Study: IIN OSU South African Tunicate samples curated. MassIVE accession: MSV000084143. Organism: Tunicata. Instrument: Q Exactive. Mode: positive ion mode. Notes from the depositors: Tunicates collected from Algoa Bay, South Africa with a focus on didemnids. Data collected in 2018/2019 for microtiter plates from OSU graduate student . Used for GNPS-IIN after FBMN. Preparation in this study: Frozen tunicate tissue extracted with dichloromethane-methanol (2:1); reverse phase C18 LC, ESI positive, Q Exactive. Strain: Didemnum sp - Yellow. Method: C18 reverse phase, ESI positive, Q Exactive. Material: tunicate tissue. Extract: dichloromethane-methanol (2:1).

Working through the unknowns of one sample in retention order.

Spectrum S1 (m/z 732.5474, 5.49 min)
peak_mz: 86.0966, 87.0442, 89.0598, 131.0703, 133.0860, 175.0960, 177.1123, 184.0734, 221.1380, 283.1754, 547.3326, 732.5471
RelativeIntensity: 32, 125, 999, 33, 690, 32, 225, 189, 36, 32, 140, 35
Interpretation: Tentatively CCCCCCCCCCCCOCCOCCOCCOCCOCCOCCOCCOCCOCCOCCOCCOCCO or a related isomer (C36H74O13, [M+NH4]+). Estimated probability 0.58.
Ranked candidates for C36H74O13 [M+NH4]+: CCCCCCCCCCCCOCCOCCOCCOCCOCCOCCOCCOCCOCCOCCOCCOCCO (58%) | CCCCCCCCCCCCC(O)COCCOCCOCCOCCOCCOCCOCCOCCOCCOCCOCCO (3%) | something else (39%)
Assigned peaks: 87.0442 C4H7O2+ | 89.0598 C4H9O2+ | 133.0860 C6H13O3+ | 177.1123 C8H17O4+ | 547.3326 C24H51O13+ | 732.5471 C36H78NO13+ precursor

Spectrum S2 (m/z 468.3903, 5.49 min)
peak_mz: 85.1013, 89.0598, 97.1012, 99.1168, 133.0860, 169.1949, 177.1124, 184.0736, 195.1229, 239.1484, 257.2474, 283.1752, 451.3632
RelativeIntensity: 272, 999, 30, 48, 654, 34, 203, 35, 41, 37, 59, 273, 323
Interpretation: Likely formula C24H50O7 ([M+NH4]+, ion C24H54NO7+). Estimated probability 0.82.
Ranked candidates for C24H50O7 [M+NH4]+: Hexaethylene glycol monododecyl ether, CCCCCCCCCCCCOCCOCCOCCOCCOCCOCCO (38%) | CCCCCCCCCCC(C)OCCOCCOCCOCCOCCOCCO (in silico) (5%) | something else (57%)
Assigned peaks: 85.1013 C6H13+ | 99.1168 C7H15+ | 195.1229 C8H19O5+ | 257.2474 C16H33O2+ | 283.1752 C12H27O7+ | 451.3632 C24H51O7+ loss of NH3

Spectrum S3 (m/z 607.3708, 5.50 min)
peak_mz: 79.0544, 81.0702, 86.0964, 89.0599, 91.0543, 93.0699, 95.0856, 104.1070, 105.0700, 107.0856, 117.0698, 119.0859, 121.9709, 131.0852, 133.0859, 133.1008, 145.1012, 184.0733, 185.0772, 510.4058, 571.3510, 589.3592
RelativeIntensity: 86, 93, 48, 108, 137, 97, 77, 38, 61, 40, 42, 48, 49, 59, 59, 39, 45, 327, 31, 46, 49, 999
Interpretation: Ranked ion formulas (unconfirmed): C31H51N4O8+ (score 0.62, explains 93%); C34H52N2NaO6+ (score 0.28, explains 93%); C30H56ClN2O8+ (score 0.09, explains 93%). Top candidate: [M+H]+ of C31H50N4O8. Under C31H51N4O8+: main product ions: 589.3592 C31H49N4O7+, 571.3510 C31H47N4O6+, 145.1012 C11H13+, 131.0852 C10H11+, 119.0859 C9H11+, 117.0698 C9H9+, 105.0700 C8H9+, 95.0856 C7H11+, 93.0699 C7H9+, 91.0543 C7H7+, 86.0964 C5H12N+, 81.0702 C6H9+, 79.0544 C6H7+. Mass differences fit H2O to 589.3592.

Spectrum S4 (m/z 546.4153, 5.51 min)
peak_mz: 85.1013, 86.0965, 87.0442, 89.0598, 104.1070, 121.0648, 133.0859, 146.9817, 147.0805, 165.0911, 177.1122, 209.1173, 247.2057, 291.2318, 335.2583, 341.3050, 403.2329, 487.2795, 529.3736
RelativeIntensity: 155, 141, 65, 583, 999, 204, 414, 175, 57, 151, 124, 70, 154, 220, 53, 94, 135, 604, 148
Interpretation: Fragments with one fitting formula: 133.0859 C6H13O3+, 121.0648 C8H9O+, 104.1070 C5H14NO+, 89.0598 C4H9O2+, 87.0442 C4H7O2+, 86.0965 C5H12N+, 85.1013 C6H13+. Commonly read as 133.0859 (polyethylene glycol unit), 104.1070 (choline), 89.0598 (polyethylene glycol unit), though other structures fit.

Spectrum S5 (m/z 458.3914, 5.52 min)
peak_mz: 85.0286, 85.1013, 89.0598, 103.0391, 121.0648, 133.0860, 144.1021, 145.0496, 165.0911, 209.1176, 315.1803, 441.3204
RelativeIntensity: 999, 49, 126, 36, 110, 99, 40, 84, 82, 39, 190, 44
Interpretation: Fragments with one fitting formula: 145.0496 C6H9O4+, 133.0860 C6H13O3+, 121.0648 C8H9O+, 89.0598 C4H9O2+, 85.0286 C4H5O2+.

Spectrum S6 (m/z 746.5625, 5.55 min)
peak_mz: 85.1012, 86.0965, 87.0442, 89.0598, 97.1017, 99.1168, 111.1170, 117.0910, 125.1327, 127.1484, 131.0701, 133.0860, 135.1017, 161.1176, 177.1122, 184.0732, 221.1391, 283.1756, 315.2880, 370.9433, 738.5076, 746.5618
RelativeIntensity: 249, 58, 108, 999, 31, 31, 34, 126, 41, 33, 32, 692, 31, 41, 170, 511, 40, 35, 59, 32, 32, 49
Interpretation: Fragments with one fitting formula: 133.0860 C6H13O3+, 117.0910 C6H13O2+, 89.0598 C4H9O2+, 87.0442 C4H7O2+, 86.0965 C5H12N+, 85.1012 C6H13+. Commonly read as 133.0860 (polyethylene glycol unit), 89.0598 (polyethylene glycol unit), though other structures fit.

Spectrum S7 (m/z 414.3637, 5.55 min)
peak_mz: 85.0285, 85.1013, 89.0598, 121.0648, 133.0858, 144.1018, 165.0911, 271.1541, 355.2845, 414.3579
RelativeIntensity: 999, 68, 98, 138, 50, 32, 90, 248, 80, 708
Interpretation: Fragments with one fitting formula: 121.0648 C8H9O+, 89.0598 C4H9O2+, 85.1013 C6H13+, 85.0285 C4H5O2+.

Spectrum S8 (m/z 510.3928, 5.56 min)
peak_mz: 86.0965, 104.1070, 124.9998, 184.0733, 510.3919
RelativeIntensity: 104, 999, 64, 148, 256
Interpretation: Probably LPC O-18:0, C26H56NO6P, as [M+H]+. Estimated probability 0.77.
Assigned peaks: 86.0965 C5H12N+ | 104.1070 C5H14NO+ | 124.9998 C2H6O4P+ | 510.3919 C26H57NO6P+ precursor

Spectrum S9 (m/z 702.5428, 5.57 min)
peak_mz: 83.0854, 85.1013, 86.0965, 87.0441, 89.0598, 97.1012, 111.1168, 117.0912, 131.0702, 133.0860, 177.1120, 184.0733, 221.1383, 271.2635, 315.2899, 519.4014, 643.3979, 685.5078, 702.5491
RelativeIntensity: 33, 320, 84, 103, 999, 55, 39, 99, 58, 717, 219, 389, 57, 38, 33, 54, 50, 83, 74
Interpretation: Fragments with one fitting formula: 133.0860 C6H13O3+, 131.0702 C6H11O3+, 117.0912 C6H13O2+, 97.1012 C7H13+, 89.0598 C4H9O2+, 87.0441 C4H7O2+, 86.0965 C5H12N+, 85.1013 C6H13+. Commonly read as 133.0860 (polyethylene glycol unit), 89.0598 (polyethylene glycol unit), though other structures fit.

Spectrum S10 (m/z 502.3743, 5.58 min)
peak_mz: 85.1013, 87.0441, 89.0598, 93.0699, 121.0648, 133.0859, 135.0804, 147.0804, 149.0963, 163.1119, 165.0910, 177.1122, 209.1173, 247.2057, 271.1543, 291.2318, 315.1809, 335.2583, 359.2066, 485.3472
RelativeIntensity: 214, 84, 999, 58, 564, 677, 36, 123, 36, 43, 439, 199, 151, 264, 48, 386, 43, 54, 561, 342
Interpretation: Tentatively CCCCCCCCCc1ccc(OCCOCCOCCOCCOCCOCCO)cc1 or a related isomer (C27H48O7, [M+NH4]+). Likely class: Benzene and substituted derivatives. Estimated probability 0.51.
Ranked candidates for C27H48O7 [M+NH4]+: CCCCCCC(C)(C)c1ccc(OCCOCCOCCOCCOCCOCCO)cc1 (21%) | CCCCCCCCCc1ccc(OCCOCCOCCOCCOCCOCCO)cc1 (14%) | something else (65%)
Assigned peaks: 85.1013 C6H13+ | 87.0441 C4H7O2+ | 93.0699 C7H9+ | 121.0648 C8H9O+ | 147.0804 C10H11O+ | 163.1119 C11H15O+ | 165.0910 C10H13O2+ | 209.1173 C12H17O3+ | 247.2057 C17H27O+ | 271.1543 C14H23O5+ | 315.1809 C16H27O6+ | 359.2066 C18H31O7+ | 485.3472 C27H49O7+ loss of NH3

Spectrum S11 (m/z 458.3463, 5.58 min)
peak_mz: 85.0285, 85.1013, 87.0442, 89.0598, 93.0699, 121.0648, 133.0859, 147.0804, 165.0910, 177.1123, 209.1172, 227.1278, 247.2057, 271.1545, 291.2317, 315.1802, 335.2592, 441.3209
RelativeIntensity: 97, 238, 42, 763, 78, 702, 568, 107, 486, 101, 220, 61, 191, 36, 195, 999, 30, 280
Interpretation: Tentatively CCCCCCCCCc1ccc(OCCOCCOCCOCCOCCO)cc1 or a related isomer (C25H44O6, [M+NH4]+). Likely class: Benzene and substituted derivatives. Estimated probability 0.51.
Ranked candidates for C25H44O6 [M+NH4]+: CCCCCCC(C)(C)c1ccc(OCCOCCOCCOCCOCCO)cc1 (28%) | CCCCCCCCCc1ccc(OCCOCCOCCOCCOCCO)cc1 (14%) | something else (58%)
Assigned peaks: 85.0285 C4H5O2+ | 85.1013 C6H13+ | 87.0442 C4H7O2+ | 93.0699 C7H9+ | 121.0648 C8H9O+ | 147.0804 C10H11O+ | 165.0910 C10H13O2+ | 209.1172 C12H17O3+ | 227.1278 C12H19O4+ | 247.2057 C17H27O+ | 315.1802 C16H27O6+ | 441.3209 C25H45O6+ loss of NH3

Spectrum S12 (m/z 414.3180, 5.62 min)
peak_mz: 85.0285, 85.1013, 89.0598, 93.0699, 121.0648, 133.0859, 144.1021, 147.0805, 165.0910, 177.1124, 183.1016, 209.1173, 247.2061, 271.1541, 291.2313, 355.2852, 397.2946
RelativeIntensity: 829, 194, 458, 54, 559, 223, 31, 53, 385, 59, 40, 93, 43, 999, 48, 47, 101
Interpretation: Fragments with one fitting formula: 133.0859 C6H13O3+, 121.0648 C8H9O+, 93.0699 C7H9+, 89.0598 C4H9O2+, 85.1013 C6H13+, 85.0285 C4H5O2+. Commonly read as 133.0859 (polyethylene glycol unit), 89.0598 (polyethylene glycol unit), though other structures fit.

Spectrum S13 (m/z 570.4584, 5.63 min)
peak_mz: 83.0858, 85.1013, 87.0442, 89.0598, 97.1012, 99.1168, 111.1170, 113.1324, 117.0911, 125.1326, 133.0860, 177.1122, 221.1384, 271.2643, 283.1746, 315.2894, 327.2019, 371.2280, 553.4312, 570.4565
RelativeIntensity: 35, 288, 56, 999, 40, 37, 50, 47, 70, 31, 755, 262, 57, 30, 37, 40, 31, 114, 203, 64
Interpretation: Likely formula C29H60O9 ([M+NH4]+, ion C29H64NO9+). Estimated probability 0.97.
Ranked candidates for C29H60O9 [M+NH4]+: CCCCCCCCCCCCCOCCOCCOCCOCCOCCOCCOCCOCCO (24%) | CCCCCCCCCCCCOCCOCCOCCOCCOCCOCCOCCOCCOC (4%) | CC(C)CCCCCCCCCCOCCOCCOCCOCCOCCOCCOCCOCCO (3%) | something else (69%)
Assigned peaks: 85.1013 C6H13+ | 87.0442 C4H7O2+ | 89.0598 C4H9O2+ | 97.1012 C7H13+ | 111.1170 C8H15+ | 113.1324 C8H17+ | 117.0911 C6H13O2+ | 133.0860 C6H13O3+ | 177.1122 C8H17O4+ | 221.1384 C10H21O5+ | 371.2280 C16H35O9+ | 553.4312 C29H61O9+ loss of NH3 | 570.4565 C29H64NO9+ precursor

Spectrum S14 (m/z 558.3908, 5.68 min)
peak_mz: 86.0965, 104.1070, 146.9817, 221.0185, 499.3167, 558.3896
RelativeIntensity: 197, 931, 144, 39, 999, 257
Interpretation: Likely formula C28H58NO6P ([M+Na]+, ion C28H58NNaO6P+). Estimated probability 0.99.
Assigned peaks: 86.0965 C5H12N+ | 104.1070 C5H14NO+ | 146.9817 C2H5NaO4P+ | 499.3167 C25H49NaO6P+ loss of C3H9N | 558.3896 C28H58NNaO6P+ precursor

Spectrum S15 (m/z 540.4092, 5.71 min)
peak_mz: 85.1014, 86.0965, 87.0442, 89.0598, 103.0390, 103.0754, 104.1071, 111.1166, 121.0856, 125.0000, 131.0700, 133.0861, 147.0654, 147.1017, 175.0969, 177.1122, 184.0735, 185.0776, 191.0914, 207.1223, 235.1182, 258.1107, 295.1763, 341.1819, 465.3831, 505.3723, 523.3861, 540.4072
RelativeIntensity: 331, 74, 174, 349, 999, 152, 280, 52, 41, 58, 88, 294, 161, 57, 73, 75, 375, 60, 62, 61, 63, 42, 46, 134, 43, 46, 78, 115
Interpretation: Fragments with one fitting formula: 147.1017 C7H15O3+, 147.0654 C6H11O4+, 133.0861 C6H13O3+, 111.1166 C8H15+, 104.1071 C5H14NO+, 103.0754 C5H11O2+, 103.0390 C4H7O3+, 89.0598 C4H9O2+, 87.0442 C4H7O2+, 86.0965 C5H12N+, 85.1014 C6H13+. Commonly read as 133.0861 (polyethylene glycol unit), 104.1071 (choline), 89.0598 (polyethylene glycol unit), though other structures fit.

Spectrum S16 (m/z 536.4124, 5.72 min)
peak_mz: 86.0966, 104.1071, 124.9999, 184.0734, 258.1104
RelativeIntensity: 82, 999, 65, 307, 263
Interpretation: Fragments with one fitting formula: 104.1071 C5H14NO+, 86.0966 C5H12N+. Commonly read as 104.1071 (choline), though other structures fit.

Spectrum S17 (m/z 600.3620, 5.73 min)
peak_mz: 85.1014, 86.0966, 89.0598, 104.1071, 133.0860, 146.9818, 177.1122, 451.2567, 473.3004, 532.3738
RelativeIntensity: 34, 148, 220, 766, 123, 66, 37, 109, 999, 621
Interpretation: Ranked ion formulas (unconfirmed): C31H51N3NaO7+ (score 0.53, explains 94%). Top candidate: [M+Na]+ of C31H51N3O7. Under C31H51N3NaO7+: assigned ions: 451.2567 C25H36N2NaO4+, 104.1071 C5H14NO+, 86.0966 C5H12N+.

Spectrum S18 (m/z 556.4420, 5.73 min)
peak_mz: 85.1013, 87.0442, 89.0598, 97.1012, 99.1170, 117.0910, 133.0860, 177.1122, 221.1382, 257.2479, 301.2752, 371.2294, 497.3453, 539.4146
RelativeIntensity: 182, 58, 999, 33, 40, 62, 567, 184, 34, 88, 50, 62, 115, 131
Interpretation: Tentatively Octaethylene glycol monododecyl ether, CCCCCCCCCCCCOCCOCCOCCOCCOCCOCCOCCOCCO or a related isomer (C28H58O9, [M+NH4]+). Estimated probability 0.58.
Ranked candidates for C28H58O9 [M+NH4]+: Octaethylene glycol monododecyl ether, CCCCCCCCCCCCOCCOCCOCCOCCOCCOCCOCCOCCO (58%) | something else (42%)
Assigned peaks: 85.1013 C6H13+ | 87.0442 C4H7O2+ | 89.0598 C4H9O2+ | 117.0910 C6H13O2+ | 133.0860 C6H13O3+ | 177.1122 C8H17O4+ | 257.2479 C16H33O2+ | 539.4146 C28H59O9+ loss of NH3

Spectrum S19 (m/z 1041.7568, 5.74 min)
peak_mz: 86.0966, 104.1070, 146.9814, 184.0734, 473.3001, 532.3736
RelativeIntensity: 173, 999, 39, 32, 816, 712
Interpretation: Probably LPC O-18:0, C26H56NO6P, as [2M+Na]+. Another ion of the same compound would help confirm this. Estimated probability 0.77.
Assigned peaks: 86.0966 C5H12N+ | 104.1070 C5H14NO+
